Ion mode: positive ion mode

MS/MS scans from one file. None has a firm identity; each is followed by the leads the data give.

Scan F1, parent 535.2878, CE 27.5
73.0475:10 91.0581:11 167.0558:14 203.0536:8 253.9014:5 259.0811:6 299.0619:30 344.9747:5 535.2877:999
Likely siloxane background ion. (p = 0.95)

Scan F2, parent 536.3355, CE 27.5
60.0817:161[C3H10N+] 71.0738:56 86.0972:428[C5H12N+] 91.0581:63 104.1076:999[C5H14NO+] 125.0002:239[C2H6O4P+] 167.0558:77 184.0737:604[C5H15NO4P+] 299.0621:150 518.3242:62[C26H49NO7P+] 536.3351:267[C26H51NO8P+ precursor]
A weak lead: LPC 18:2;O, C26H50NO8P, [M+H]+. (p = 0.92)

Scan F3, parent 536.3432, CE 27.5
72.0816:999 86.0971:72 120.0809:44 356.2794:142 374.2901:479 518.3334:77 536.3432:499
Losses from the precursor: C6H10O5 to 374.2901, C6H12O6 to 356.2794. Small ions: 86.0971 C5H12N+.
